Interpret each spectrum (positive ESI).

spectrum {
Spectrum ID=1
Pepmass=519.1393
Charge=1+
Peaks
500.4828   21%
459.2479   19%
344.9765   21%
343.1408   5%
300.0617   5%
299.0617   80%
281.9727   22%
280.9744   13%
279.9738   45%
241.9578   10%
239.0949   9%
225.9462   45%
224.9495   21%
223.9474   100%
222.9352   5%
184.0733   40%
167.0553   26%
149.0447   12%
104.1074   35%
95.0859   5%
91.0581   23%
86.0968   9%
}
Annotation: Reads as siloxane background ion. A better scan would help confirm this. (p = 0.93). Eluted at 1579 s.

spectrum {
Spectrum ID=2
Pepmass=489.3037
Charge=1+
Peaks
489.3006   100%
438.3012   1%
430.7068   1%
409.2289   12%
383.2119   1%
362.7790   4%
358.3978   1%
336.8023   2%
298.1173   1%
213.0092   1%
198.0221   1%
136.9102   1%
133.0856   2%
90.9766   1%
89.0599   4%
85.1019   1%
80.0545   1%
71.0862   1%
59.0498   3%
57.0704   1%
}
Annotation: Low-mass fragments fit 89.0599 C4H9O2+, 85.1019 C6H13+, 71.0862 C5H11+, 59.0498 C3H7O+, 57.0704 C4H9+. No formula scored well. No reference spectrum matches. Eluted at 1579 s.

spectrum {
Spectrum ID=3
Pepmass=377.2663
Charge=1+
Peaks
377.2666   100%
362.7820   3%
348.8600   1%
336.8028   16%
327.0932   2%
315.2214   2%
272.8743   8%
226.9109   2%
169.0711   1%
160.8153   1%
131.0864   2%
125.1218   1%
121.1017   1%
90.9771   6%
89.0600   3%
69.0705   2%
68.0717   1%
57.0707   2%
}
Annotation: Ion formula C21H38NaO4+; adduct and structure open. Another ion of the same compound would help confirm this. Eluted at 1580 s.

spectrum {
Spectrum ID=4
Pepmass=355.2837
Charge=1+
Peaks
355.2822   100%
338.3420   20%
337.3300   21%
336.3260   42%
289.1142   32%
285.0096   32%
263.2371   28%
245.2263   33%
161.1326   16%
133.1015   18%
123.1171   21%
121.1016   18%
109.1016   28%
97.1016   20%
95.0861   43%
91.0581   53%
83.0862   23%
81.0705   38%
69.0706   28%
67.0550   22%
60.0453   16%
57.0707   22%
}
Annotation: Low-mass fragments fit 133.1015 C10H13+, 123.1171 C9H15+, 121.1016 C9H13+, 109.1016 C8H13+, 97.1016 C7H13+, 95.0861 C7H11+, 83.0862 C6H11+, 81.0705 C6H9+, 69.0706 C5H9+, 67.0550 C5H7+, 57.0707 C4H9+. No formula scored well. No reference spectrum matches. Eluted at 1581 s.

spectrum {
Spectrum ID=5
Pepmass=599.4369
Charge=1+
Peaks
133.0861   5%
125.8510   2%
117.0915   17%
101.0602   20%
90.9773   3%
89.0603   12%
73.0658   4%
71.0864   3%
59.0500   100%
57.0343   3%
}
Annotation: Tentatively CC(O)COC(C)COC(C)COC(C)COC(C)COCC(C)OCC(C)OCC(C)OCC(C)OCC(C)O or a related isomer (C30H62O11, [M+H]+). Likely class: Organooxygen compounds. (p = 0.52). Eluted at 1581 s.
Possible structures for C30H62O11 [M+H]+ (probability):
PPG (10), CC(O)COC(C)COC(C)COC(C)COC(C)COC(C)COC(C)COC(C)COC(C)COC(C)CO (30%)
CC(O)COC(C)COC(C)COC(C)COC(C)COCC(C)OCC(C)OCC(C)OCC(C)OCC(C)O (13%)
none of these (57%)
Fragment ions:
59.0500: C3H7O+
89.0603: C4H9O2+
101.0602: C5H9O2+
117.0915: C6H13O2+
133.0861: C6H13O3+

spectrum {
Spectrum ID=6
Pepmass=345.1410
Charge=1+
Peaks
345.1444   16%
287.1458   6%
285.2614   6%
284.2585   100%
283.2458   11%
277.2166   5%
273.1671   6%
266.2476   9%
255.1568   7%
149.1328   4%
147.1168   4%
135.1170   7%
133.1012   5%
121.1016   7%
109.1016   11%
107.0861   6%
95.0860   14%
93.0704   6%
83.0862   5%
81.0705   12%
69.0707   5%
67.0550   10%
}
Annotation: Low-mass fragments fit 135.1170 C10H15+, 133.1012 C10H13+, 121.1016 C9H13+, 109.1016 C8H13+, 107.0861 C8H11+, 95.0860 C7H11+, 93.0704 C7H9+, 81.0705 C6H9+, 69.0707 C5H9+, 67.0550 C5H7+. No formula scored well. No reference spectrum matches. Eluted at 1581 s.

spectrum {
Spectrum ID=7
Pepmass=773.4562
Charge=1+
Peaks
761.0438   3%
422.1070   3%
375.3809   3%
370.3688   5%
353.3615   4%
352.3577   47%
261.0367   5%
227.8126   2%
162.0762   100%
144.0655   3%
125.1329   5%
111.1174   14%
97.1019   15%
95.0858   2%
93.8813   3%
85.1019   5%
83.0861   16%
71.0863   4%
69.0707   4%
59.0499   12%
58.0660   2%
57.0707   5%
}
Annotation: Low-mass fragments fit 111.1174 C8H15+, 97.1019 C7H13+, 83.0861 C6H11+, 59.0499 C3H7O+. No formula scored well. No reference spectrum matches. Eluted at 1581 s.

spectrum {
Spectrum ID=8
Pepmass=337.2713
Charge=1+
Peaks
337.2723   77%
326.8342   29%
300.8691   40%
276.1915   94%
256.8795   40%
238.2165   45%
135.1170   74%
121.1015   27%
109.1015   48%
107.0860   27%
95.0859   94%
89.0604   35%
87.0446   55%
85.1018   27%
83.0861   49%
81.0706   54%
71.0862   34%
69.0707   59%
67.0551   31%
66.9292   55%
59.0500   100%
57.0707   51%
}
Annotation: Low-mass fragments fit 135.1170 C10H15+, 121.1015 C9H13+, 109.1015 C8H13+, 107.0860 C8H11+, 95.0859 C7H11+, 89.0604 C4H9O2+, 87.0446 C4H7O2+, 85.1018 C6H13+, 83.0861 C6H11+, 81.0706 C6H9+, 71.0862 C5H11+, 69.0707 C5H9+, 67.0551 C5H7+. No formula scored well. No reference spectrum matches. Eluted at 1582 s.

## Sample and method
Species: Bathymodiolus puteoserpentis
Mass spectrometer: Q Exactive
Preparation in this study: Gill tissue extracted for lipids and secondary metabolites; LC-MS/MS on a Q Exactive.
Material: gill tissue
Data set: Bathymodiolus comp
Tags: metabolomics
